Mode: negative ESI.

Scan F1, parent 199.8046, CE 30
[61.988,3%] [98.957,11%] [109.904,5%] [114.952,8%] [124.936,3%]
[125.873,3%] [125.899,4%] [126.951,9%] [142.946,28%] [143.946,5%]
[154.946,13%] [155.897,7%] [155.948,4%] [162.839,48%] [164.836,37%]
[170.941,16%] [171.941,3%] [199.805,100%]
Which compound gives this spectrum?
Likely inorganic or metal-containing ion. Retention time: 2.3 min.

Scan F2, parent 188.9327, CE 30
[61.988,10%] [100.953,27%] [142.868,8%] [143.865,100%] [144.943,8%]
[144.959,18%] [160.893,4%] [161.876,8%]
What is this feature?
Likely inorganic or metal-containing ion. The spectrum may be mixed. Retention time: 2.3 min.

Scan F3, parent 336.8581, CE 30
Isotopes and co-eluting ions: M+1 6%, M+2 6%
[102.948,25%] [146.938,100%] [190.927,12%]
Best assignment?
Likely inorganic or metal-containing ion. Retention time: 2.3 min.

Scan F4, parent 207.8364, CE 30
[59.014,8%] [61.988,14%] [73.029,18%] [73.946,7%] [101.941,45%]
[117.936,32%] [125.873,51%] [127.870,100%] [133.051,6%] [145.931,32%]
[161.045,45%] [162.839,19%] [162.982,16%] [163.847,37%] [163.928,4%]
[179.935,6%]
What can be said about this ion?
Likely inorganic or metal-containing ion. The spectrum may be mixed. Retention time: 2.3 min.

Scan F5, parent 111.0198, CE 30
[41.998,32%] [CNO- (C3H3NO lost)] [79.947,2%] [83.014,3%] [111.020,100%] [C4H3N2O2- (precursor)]
Identity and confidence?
Ion C4H3N2O2-, likely [M-H]- of C4H4N2O2; structure open. Retention time: 2.3 min.

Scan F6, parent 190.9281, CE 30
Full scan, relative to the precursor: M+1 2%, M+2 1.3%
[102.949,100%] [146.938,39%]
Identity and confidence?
Likely inorganic or metal-containing ion. Retention time: 2.3 min.

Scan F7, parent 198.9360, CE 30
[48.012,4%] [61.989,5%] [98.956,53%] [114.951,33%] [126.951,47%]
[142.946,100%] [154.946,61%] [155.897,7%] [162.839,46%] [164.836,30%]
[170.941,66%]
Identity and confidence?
Likely inorganic or metal-containing ion. Retention time: 2.3 min.

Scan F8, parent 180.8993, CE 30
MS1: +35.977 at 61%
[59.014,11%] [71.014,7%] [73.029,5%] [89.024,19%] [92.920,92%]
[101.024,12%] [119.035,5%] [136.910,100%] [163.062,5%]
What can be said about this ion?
Likely inorganic or metal-containing ion. A better scan would help confirm this. Retention time: 2.3 min.

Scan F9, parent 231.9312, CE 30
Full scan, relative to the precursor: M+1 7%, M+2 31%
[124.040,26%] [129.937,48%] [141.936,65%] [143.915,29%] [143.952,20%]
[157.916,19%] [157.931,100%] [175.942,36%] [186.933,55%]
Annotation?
Likely inorganic or metal-containing ion. Retention time: 2.3 min.

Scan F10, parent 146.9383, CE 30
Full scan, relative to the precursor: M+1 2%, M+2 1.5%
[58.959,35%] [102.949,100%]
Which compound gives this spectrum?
Reads as iron adduct ion (FeC2H3O4-). Retention time: 2.3 min.

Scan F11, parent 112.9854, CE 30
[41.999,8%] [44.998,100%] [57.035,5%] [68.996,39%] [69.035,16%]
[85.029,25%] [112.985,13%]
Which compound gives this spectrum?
Ion C2F3O2-, likely [M-H]- of C2HF3O2; structure open. Some main peaks are unassigned, so the spectrum may be mixed. Retention time: 2.3 min.

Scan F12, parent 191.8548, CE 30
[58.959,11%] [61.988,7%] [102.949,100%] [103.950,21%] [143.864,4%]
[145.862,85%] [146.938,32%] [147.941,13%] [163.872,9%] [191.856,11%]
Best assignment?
Likely inorganic or metal-containing ion. Retention time: 2.3 min.

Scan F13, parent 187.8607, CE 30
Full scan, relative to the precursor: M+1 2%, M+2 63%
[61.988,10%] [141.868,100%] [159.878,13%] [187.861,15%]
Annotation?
Likely inorganic or metal-containing ion. Retention time: 2.3 min.

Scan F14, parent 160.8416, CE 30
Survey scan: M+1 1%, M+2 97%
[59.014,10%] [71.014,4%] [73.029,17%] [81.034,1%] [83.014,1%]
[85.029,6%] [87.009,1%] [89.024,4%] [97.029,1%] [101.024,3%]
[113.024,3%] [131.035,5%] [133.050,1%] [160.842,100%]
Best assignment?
Formula: undetermined. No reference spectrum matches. Retention time: 2.3 min.

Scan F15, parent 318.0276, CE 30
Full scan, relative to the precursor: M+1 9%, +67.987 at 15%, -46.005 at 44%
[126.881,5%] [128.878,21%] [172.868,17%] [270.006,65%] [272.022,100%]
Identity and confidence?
Precursor loses CH2O2 to 272.022. Tentative formulas, best first: C11H12NO8S- (score 0.47, explains 62%). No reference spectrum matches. Retention time: 2.3 min.

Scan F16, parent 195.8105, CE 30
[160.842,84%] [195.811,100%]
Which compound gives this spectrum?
Likely inorganic or metal-containing ion. A better scan would help confirm this. Retention time: 2.3 min.

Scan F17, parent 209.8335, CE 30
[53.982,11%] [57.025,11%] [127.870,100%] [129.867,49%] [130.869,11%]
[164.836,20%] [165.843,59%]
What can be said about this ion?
Likely inorganic or metal-containing ion. Retention time: 2.3 min.

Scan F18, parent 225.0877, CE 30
[59.014,10%] [C2H3O2- (C8H10N2O2 lost)] [61.988,8%] [71.014,6%] [C3H3O2- (C7H10N2O2 lost)] [82.030,16%] [C4H4NO- (C6H9NO3 lost)] [89.024,34%] [C3H5O3- (C7H8N2O lost)]
[91.912,21%] [104.928,23%] [128.849,5%] [135.902,75%] [138.032,5%]
[153.055,16%] [C8H9O3- (C2H4N2O lost)] [178.834,35%] [180.920,6%] [181.098,100%] [C9H13N2O2- (CO2 lost)] [225.088,62%] [C10H13N2O4- (precursor)]
What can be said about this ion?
Ion C10H13N2O4-, likely [M-H]- of C10H14N2O4; structure open. The spectrum may be mixed. Retention time: 2.3 min.
Chance of each structure for C10H14N2O4 [M-H]-: PyroGlu-Pro, O=C1CCC(C(=O)N2CCCC2C(=O)O)N1, p=0.07; O=C(O)C1CCC(=O)N1C(=O)C1CCCN1, p=0.04; Cyclo(Pro-Glu), O=C(O)CCC1NC(=O)C2CCCN2C1=O, p=0.03; not listed, p=0.86

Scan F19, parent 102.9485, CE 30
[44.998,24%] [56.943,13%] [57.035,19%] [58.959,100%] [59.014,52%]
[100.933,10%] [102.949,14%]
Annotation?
Precursor loses CO2 to 58.959, CH2O2 to 56.943. Formula: undetermined. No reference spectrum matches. Retention time: 2.3 min.

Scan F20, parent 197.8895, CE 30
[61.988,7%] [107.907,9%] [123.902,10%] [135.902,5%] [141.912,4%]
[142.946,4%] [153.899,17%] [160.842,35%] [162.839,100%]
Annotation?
Likely inorganic or metal-containing ion. The spectrum may be mixed. Retention time: 2.3 min.

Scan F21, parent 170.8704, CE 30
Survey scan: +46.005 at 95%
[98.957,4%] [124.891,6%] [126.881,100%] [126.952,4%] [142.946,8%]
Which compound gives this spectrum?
Likely inorganic or metal-containing ion. Retention time: 2.3 min.

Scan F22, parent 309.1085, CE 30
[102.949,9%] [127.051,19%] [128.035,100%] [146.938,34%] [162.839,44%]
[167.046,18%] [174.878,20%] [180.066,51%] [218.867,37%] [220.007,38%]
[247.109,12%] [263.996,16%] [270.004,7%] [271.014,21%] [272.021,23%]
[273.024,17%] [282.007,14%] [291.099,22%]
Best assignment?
Glutamyltyrosine, NC(CCC(=O)NC(Cc1ccc(O)cc1)C(=O)O)C(=O)O or a close isomer (C14H18N2O6, [M-H]-). Some main peaks are unassigned, so the spectrum may be mixed. The spectrum may be mixed. Retention time: 2.3 min.

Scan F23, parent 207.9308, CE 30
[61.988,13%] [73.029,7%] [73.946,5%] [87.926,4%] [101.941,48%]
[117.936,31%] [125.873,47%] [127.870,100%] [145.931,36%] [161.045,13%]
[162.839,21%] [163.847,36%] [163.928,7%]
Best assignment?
Likely inorganic or metal-containing ion. The spectrum may be mixed. Retention time: 2.3 min.

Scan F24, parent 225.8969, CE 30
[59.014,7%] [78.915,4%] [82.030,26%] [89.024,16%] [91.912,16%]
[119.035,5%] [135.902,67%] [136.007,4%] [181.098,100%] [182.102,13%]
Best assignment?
Likely inorganic or metal-containing ion. A better scan would help confirm this. Retention time: 2.3 min.

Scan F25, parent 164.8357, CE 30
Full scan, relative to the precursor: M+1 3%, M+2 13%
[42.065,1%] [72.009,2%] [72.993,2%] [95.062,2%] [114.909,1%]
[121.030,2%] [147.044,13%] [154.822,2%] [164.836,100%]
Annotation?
Formula: undetermined. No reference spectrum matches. Retention time: 2.3 min.

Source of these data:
Sample origin: Mus musculus
Mass spectrometer: Thermo Orbitrap Exploris 120
Sample: time: 8 weeks; strain: C57BL/6J; dose: 24 mg/kg; material: ileal contents; extract: 80% methanol-water; treatment: sodium fluoride (gavage)
Study: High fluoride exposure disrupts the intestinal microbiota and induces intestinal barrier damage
